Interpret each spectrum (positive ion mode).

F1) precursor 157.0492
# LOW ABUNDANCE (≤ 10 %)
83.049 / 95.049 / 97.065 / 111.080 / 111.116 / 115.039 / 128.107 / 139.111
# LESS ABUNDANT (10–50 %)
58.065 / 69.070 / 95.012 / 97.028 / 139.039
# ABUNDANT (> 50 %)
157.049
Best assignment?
Ion C7H9O4+, likely [M+H]+ of C7H8O4; structure open. (p = 0.90). Eluted at 195 s.
Peak formulas, by exact mass: 69.070 = C5H9+ (C2O4 lost); 83.049 = C5H7O+ (C2H2O3 lost); 95.012 = C5H3O2+ (C2H6O2 lost); 95.049 = C6H7O+ (CH2O3 lost); 97.028 = C5H5O2+ (C2H4O2 lost); 115.039 = C5H7O3+ (C2H2O lost); 139.039 = C7H7O3+ (H2O lost); 157.049 = C7H9O4+ precursor

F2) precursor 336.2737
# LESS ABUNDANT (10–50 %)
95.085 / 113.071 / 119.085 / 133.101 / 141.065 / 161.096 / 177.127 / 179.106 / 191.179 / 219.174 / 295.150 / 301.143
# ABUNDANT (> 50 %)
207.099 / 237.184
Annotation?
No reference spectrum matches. Formula: undetermined. By mass alone: 133.101 C10H13+, 119.085 C9H11+, 113.071 C5H9N2O+, 95.085 C7H11+. Eluted at 203 s.

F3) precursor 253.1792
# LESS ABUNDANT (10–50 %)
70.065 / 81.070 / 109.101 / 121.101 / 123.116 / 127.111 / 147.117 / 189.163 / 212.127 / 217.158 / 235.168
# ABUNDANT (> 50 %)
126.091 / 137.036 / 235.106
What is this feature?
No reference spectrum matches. Formula: undetermined. Mass differences fit H2O to 235.168, 2 H2O to 217.158, CH2O2 + H2O to 189.163. By mass alone: 147.117 C11H15+, 127.111 C8H15O+, 123.116 C9H15+, 109.101 C8H13+, 81.070 C6H9+. Eluted at 185 s.

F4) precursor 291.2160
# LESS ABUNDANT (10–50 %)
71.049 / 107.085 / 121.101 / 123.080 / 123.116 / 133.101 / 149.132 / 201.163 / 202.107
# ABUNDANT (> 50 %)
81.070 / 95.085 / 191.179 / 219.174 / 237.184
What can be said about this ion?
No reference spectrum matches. Formula: undetermined. Mass differences fit 3 H2O to 237.184. By mass alone: 81.070 C6H9+, 71.049 C4H7O+. Eluted at 203 s.

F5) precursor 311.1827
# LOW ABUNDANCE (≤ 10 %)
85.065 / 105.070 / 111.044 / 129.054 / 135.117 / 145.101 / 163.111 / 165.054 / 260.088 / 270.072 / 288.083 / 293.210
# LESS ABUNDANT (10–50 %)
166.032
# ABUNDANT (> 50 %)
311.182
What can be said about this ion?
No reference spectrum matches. Formula: undetermined. By mass alone: 145.101 C11H13+, 135.117 C10H15+, 129.054 C6H9O3+, 111.044 C6H7O2+, 105.070 C8H9+, 85.065 C5H9O+. Eluted at 199 s.

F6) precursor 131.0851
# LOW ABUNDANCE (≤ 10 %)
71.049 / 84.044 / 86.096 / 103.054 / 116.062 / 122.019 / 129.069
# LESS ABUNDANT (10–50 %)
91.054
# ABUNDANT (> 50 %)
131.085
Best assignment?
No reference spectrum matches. Formula: undetermined. Mass differences fit C2H4 to 103.054. By mass alone: 129.069 C10H9+, 103.054 C8H7+, 91.054 C7H7+. Eluted at 202 s.

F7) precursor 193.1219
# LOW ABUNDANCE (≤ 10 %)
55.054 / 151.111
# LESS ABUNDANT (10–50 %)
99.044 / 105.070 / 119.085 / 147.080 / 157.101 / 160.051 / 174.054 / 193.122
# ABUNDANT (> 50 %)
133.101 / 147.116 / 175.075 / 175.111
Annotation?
Composition C12H17O2+; not identified further. (p = 1.00). Eluted at 195 s.
Peak formulas, by exact mass: 55.054 = C4H7+; 99.044 = C5H7O2+ (C7H10 lost); 105.070 = C8H9+ (C4H8O2 lost); 119.085 = C9H11+ (C3H6O2 lost); 133.101 = C10H13+ (C2H4O2 lost); 147.080 = C10H11O+ (C2H6O lost); 147.116 = C11H15+ (CH2O2 lost); 151.111 = C10H15O+ (C2H2O lost); 157.101 = C12H13+ (2 H2O lost); 175.111 = C12H15O+ (H2O lost); 193.122 = C12H17O2+ precursor

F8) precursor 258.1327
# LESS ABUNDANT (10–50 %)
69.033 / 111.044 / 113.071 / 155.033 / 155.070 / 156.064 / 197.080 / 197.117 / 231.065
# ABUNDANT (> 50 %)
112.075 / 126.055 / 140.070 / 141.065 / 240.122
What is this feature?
Tentative composition C12H20NO5+. (p = 0.83). Eluted at 194 s.
Peak formulas, by exact mass: 69.033 = C4H5O+; 111.044 = C6H7O2+; 112.075 = C6H10NO+; 126.055 = C6H8NO2+; 140.070 = C7H10NO2+; 155.033 = C7H7O4+; 155.070 = C8H11O3+; 156.064 = C7H10NO3+; 197.080 = C10H13O4+ (C2H7NO lost); 197.117 = C11H17O3+ (CH3NO2 lost); 240.122 = C12H18NO4+ (H2O lost)

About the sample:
Organism or sample type: Alternaria
MS platform: Q Exactive
Run details: material: fungal culture extract; method: C18 reverse phase, positive ESI, Q Exactive; extract: ethyl acetate; time: 3 weeks
Dataset: Chemical and Genetic Fungal Diversity
Tags: LCMS, ALTERNARIA
